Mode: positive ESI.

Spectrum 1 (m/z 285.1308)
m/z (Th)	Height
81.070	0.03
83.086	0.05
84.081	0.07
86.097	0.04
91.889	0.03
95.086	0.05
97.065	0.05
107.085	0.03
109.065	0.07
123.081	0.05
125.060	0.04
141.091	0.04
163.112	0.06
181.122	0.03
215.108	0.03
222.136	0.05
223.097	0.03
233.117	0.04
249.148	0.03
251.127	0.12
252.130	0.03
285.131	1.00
Low-mass fragments fit 109.065 C7H9O+, 84.081 C5H10N+, 83.086 C6H11+. Retention 172 s.

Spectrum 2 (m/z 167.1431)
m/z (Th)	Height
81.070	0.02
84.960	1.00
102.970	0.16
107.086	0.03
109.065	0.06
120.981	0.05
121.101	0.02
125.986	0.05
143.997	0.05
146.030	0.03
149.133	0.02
Tentative composition C11H19O+. Another ion of the same compound would help confirm this. Much of the strong signal is not assigned to this ion. Retention 173 s.

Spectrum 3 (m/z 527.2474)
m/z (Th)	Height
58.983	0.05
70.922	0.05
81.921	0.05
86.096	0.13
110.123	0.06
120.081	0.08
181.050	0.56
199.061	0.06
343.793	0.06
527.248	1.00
Low-mass fragments fit 120.081 C8H10N+, 86.096 C5H12N+. Retention 173 s.

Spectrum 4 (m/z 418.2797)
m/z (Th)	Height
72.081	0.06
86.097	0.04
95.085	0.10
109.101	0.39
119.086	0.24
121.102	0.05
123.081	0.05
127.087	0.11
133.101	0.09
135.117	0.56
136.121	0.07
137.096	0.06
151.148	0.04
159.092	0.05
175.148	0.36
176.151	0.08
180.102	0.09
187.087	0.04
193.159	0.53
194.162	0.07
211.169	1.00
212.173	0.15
Assigned ions: 211.169 C13H23O2+, 135.117 C10H15+. C21H40NO7+; most likely C21H36O7 as [M+NH4]+. No structure assigned. Confidence 0.88. Retention 180 s.

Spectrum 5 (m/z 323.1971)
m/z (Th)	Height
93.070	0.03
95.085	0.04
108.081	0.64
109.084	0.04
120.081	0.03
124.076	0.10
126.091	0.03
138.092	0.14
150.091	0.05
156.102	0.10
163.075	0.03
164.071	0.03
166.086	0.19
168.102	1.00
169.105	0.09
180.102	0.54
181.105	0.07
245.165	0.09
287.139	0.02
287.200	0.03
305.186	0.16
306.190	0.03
Tentative composition C17H27N2O4+. Confidence 0.64. Retention 187 s.

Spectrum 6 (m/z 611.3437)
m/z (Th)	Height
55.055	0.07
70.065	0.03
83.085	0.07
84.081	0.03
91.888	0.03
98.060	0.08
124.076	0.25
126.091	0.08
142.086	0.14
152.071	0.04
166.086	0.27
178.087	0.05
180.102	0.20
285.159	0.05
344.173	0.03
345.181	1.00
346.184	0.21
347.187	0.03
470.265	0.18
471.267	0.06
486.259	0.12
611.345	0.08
Main product ions: 345.181 C19H25N2O4+, 166.086 C9H12NO2+, 124.076 C7H10NO+. C33H47N4O7+; most likely C33H46N4O7 as [M+H]+. No structure assigned. Likely class: Tetrapyrroles and derivatives. Confidence 0.86. Retention 188 s.
Candidates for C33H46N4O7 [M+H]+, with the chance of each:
CCC1C(C=C2NC(Cc3[nH]c(CC4NC(=O)C(C(C)O)=C4C)c(C)c3CCC(=O)O)=C(CCC(=O)O)C2C)NC(=O)C1C 0.09
CCC1C(CC2=NC(Cc3[nH]c(CC4NC(=O)C(CCO)=C4C)c(C)c3CCC(=O)O)C(CCC(=O)O)=C2C)NC(=O)C1C (in silico) 0.07
CCC1=C(C)C(Cc2[nH]c(Cc3[nH]c(CC4NC(=O)C(C)C4CCO)c(C)c3CCC(=O)O)c(CCC(=O)O)c2C)NC1=O (in silico) 0.04
not listed 0.80

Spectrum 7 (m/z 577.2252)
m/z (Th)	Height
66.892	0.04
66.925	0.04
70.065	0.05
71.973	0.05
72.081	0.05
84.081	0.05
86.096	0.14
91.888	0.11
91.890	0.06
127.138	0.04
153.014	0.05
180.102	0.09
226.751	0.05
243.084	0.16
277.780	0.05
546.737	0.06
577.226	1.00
Low-mass fragments fit 86.096 C5H12N+, 84.081 C5H10N+, 70.065 C4H8N+. Retention 175 s.

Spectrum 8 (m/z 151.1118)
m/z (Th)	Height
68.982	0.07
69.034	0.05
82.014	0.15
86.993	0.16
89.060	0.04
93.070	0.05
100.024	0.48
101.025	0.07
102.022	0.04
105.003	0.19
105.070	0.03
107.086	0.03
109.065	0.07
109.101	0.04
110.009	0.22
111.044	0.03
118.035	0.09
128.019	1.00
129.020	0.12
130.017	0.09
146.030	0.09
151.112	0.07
The ion is C10H15O+. Much of the strong signal is not assigned to this ion. Retention 173 s.

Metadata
Species: Homo sapiens
MS platform: Q Exactive
Sample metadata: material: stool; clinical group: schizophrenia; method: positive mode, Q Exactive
Study: Schizophrenia and aging study
Accession: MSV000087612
